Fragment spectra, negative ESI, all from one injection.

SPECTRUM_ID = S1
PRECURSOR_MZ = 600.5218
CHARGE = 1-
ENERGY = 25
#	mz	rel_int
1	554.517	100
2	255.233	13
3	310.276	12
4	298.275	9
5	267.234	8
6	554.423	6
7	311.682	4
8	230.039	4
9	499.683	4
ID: Composition C35H70NO6-; not identified further. Retention time: 9.2 min.

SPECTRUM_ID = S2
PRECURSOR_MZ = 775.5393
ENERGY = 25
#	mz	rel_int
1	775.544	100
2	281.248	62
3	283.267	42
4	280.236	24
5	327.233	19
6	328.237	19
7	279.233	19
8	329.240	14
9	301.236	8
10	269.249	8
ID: Ion formula probably C42H78O10P-. What was isolated is the M+2 isotope of that ion. Retention time: 9.3 min.

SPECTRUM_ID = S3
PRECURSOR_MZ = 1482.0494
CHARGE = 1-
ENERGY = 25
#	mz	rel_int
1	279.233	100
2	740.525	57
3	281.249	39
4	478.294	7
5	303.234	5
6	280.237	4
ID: Probably PE 36:3, C41H76NO8P, as [2M-H]-. Another ion of the same compound would help confirm this. Retention time: 9.3 min.
Peaks:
m/z 478.294 C23H45NO7P-
m/z 303.234 C20H31O2-
m/z 281.249 C18H33O2-
m/z 279.233 C18H31O2-

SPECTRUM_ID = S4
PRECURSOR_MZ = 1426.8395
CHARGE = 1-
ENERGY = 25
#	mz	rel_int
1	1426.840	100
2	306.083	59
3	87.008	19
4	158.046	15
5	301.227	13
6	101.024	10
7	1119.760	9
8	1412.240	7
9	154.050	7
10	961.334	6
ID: Likely formula C69H125N3O27 ([M-H]-, ion C69H124N3O27-). Class: Sphingolipids. Retention time: 9.3 min.
Ranked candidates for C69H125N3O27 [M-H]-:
CCCCCCCCCCCCCC=CC(O)C(COC1OC(CO)C(OC2OC(CO)C(OC3OC(CO)C(O)C(O)C3NC(C)=O)C(OC3(C(=O)O)CC(O)C(NC(=O)CO)C(C(O)C(O)CO)O3)C2O)C(O)C1O)NC(=O)CCCCCCCCCCCCCCCCCCC: 0.50
not listed: 0.50
Peaks:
m/z 1426.840 C69H124N3O27- precursor
m/z 1119.760 C56H111O21-
m/z 306.083 C11H16NO9-
m/z 158.046 C6H8NO4-
m/z 154.050 C7H8NO3-
m/z 101.024 C4H5O3-
m/z 87.008 C3H3O3-

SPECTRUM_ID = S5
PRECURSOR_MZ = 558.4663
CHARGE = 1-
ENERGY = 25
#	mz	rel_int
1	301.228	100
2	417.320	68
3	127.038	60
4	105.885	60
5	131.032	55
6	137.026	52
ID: Composition C33H65ClNO3-; not identified further. Another ion of the same compound would help confirm this. Much of the strong signal is not assigned to this ion. Retention time: 9.3 min.

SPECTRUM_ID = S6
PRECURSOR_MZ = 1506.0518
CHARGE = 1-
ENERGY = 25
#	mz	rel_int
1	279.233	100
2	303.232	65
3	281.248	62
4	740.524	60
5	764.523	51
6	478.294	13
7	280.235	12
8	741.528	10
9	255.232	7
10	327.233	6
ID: Ion formula probably C84H151N2O16P2-. Another ion of the same compound would help confirm this. Retention time: 9.3 min.
Peaks:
m/z 303.232 C20H31O2-
m/z 281.248 C18H33O2-
m/z 279.233 C18H31O2-
m/z 255.232 C16H31O2-

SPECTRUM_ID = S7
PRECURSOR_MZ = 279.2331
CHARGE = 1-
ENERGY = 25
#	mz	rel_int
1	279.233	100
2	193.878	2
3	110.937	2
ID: Ion formula probably C18H31O2-. This scan alone may not settle the call. Retention time: 9.3 min.

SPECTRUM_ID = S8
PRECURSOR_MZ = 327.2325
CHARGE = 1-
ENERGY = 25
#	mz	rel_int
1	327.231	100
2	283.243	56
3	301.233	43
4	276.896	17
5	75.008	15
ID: Ion formula probably C22H31O2-. May be an in-source fragment. Retention time: 9.3 min.

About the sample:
Species: Mus musculus
MS platform: Thermo Q Exactive Plus Orbitrap
Sample metadata: material: liver; method: negative mode, reversed phase C18; time: 3 h NAC; genotype: wild type; treatment: 24 h fasting then N-acetylcysteine; chromatography: Reversed phase; ACQUITY UPLC CSH C18 (100 x 2.1mm,1.7um)
Project: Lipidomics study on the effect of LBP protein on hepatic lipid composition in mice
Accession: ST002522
